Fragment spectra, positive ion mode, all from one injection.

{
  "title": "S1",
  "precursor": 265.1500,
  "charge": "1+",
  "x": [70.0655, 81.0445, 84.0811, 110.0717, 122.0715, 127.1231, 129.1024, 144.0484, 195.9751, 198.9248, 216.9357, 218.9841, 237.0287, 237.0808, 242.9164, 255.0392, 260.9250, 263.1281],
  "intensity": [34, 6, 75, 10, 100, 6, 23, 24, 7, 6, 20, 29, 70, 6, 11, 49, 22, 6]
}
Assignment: By mass alone: 129.1024 C6H13N2O+, 127.1231 C7H15N2+, 122.0715 C6H8N3+, 84.0811 C5H10N+, 70.0655 C4H8N+. Commonly read as 84.0811 (lysine or pipecolate immonium), 70.0655 (proline immonium), though other structures fit. No confident formula. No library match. RT = 0.2 min

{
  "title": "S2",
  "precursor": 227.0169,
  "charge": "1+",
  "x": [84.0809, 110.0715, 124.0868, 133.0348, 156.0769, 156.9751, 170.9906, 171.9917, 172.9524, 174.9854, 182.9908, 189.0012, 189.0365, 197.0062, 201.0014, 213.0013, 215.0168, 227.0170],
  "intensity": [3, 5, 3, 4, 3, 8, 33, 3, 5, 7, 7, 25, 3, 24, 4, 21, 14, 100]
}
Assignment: Neutral losses: CH2O to 197.0062. Candidate ion formulas, none certain: C7H8NaO7+ (score 0.11, explains 64%). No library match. RT = 0.3 min

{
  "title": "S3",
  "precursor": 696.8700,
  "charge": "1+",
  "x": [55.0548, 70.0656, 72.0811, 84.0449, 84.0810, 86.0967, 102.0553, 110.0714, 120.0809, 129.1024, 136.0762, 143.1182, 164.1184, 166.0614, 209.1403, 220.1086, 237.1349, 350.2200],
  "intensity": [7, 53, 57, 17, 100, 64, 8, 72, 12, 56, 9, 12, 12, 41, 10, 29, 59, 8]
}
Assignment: By mass alone: 164.1184 C9H14N3+, 143.1182 C7H15N2O+, 136.0762 C8H10NO+, 129.1024 C6H13N2O+, 120.0809 C8H10N+, 110.0714 C5H8N3+, 102.0553 C4H8NO2+, 86.0967 C5H12N+, 84.0810 C5H10N+, 84.0449 C4H6NO+, 72.0811 C4H10N+, 70.0656 C4H8N+, 55.0548 C4H7+. Commonly read as 110.0714 (histidine immonium), 86.0967 (leucine or isoleucine immonium), 84.0810 (lysine or pipecolate immonium), though other structures fit. No confident formula. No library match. RT = 3.3 min

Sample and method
Source: Mus musculus
Mass spectrometer: Q Exactive
This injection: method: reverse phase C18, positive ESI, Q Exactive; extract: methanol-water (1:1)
Study: ABX 3D Mouse Plates 1-16
